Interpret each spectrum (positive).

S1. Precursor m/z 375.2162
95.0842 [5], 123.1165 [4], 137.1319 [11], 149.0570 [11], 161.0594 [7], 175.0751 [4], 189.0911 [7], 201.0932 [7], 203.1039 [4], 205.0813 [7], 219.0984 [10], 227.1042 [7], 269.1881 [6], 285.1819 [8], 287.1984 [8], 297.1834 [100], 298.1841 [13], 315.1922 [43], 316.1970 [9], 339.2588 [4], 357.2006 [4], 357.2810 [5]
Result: Ion C22H31O5+, likely [M+H]+ of C22H30O5; structure open. It comes off at 4.2 min.
Assigned peaks: 95.0842 C7H11+; 123.1165 C9H15+; 161.0594 C10H9O2+; 175.0751 C11H11O2+; 189.0911 C12H13O2+ (loss of C10H18O3); 203.1039 C13H15O2+ (loss of C9H16O3); 227.1042 C15H15O2+ (loss of C7H16O3); 269.1881 C19H25O+ (loss of C3H6O4); 285.1819 C19H25O2+ (loss of C3H6O3); 287.1984 C19H27O2+ (loss of C3H4O3); 297.1834 C20H25O2+ (loss of C2H6O3); 315.1922 C20H27O3+ (loss of C2H4O2)

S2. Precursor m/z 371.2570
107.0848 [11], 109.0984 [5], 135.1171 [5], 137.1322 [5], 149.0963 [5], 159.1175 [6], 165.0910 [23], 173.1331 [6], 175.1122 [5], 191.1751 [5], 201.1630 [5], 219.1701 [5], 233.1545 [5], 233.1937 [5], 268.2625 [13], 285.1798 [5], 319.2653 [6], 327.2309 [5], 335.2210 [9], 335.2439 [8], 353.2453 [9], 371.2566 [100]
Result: Tentative composition C24H35O3+. It comes off at 4.3 min.
Assigned peaks: 107.0848 C8H11+; 135.1171 C10H15+; 149.0963 C10H13O+; 159.1175 C12H15+; 165.0910 C10H13O2+; 173.1331 C13H17+ (loss of C11H18O3); 175.1122 C12H15O+ (loss of C12H20O2); 201.1630 C15H21+ (loss of C9H14O3); 233.1545 C15H21O2+ (loss of C9H14O); 327.2309 C22H31O2+ (loss of C2H4O); 353.2453 C24H33O2+ (loss of H2O); 371.2566 precursor

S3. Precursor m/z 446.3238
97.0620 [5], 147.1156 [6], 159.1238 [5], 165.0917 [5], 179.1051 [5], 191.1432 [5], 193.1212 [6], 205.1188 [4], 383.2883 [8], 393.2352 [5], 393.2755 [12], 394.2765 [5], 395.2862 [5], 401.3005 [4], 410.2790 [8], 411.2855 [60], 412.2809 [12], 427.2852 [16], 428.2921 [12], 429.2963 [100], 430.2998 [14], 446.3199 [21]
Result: Ion C27H44NO4+, likely [M+NH4]+ of C27H40O4; structure open. It comes off at 4.3 min.
Assigned peaks: 147.1156 C11H15+; 165.0917 C10H13O2+; 179.1051 C11H15O2+; 191.1432 C13H19O+; 193.1212 C12H17O2+; 393.2755 C27H37O2+ (loss of 2 H2O + NH3); 401.3005 C26H41O3+ (loss of CH3NO); 411.2855 C27H39O3+ (loss of H2O + NH3); 412.2809 C26H38NO3+ (loss of CH6O); 429.2963 C27H41O4+ (loss of NH3)

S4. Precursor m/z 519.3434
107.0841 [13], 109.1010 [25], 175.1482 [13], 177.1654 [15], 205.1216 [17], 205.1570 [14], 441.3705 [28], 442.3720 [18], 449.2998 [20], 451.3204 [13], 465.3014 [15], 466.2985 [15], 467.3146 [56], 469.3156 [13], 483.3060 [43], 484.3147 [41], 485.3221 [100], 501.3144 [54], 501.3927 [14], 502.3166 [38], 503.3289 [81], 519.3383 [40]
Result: Losses from the precursor: NH3 to 502.3166. No confident formula. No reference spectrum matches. It comes off at 4.4 min.

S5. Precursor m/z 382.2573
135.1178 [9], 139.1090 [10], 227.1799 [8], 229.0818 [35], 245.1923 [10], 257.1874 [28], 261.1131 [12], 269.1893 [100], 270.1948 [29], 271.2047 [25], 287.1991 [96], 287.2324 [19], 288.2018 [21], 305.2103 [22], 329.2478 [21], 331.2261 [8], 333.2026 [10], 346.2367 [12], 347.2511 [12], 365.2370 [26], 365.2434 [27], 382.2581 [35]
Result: Losses from the precursor: 2 H2O to 346.2367. Fragments with one fitting formula: 135.1178 C10H15+. No confident formula. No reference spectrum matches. It comes off at 4.4 min.

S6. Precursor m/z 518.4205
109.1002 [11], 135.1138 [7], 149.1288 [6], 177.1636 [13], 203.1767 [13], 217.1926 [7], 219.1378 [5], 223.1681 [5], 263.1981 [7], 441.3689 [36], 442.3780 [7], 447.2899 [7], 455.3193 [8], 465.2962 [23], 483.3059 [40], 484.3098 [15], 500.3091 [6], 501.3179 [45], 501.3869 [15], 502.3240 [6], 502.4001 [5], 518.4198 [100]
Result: Tentative composition C32H56NO4+. It comes off at 4.5 min.

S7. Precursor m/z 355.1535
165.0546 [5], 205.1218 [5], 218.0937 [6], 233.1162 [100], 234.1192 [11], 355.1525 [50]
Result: Ion C21H23O5+, likely [M+H]+ of C21H22O5; structure open. It comes off at 4.5 min.
Assigned peaks: 165.0546 C9H9O3+ (loss of C12H14O2); 205.1218 C13H17O2+ (loss of C8H6O3); 233.1162 C14H17O3+ (loss of C7H6O2); 355.1525 precursor

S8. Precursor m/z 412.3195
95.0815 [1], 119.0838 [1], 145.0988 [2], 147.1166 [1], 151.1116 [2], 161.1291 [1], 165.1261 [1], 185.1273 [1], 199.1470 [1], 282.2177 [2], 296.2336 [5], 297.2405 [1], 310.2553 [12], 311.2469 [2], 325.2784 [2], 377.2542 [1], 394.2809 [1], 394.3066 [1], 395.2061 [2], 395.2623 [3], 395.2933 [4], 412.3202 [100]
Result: Tentative composition C27H42NO2+. It comes off at 4.5 min.
Assigned peaks: 119.0838 C9H11+; 147.1166 C11H15+; 151.1116 C10H15O+; 165.1261 C11H17O+; 199.1470 C15H19+; 282.2177 C20H28N+ (loss of C7H14O2); 296.2336 C21H30N+ (loss of C6H12O2); 310.2553 C22H32N+ (loss of C5H10O2); 394.3066 C27H40NO+ (loss of H2O); 395.2933 C27H39O2+ (loss of NH3); 412.3202 precursor

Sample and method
Sample origin: Euphorbia platyclada
Instrument: Maxis II q-TOF
Study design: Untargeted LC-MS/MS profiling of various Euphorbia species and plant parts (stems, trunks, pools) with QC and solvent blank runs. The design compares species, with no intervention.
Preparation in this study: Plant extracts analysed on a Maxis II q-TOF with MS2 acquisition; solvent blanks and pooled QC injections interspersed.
Project: Various plant parts
Keywords: Euphorbia, LC-MS
Repository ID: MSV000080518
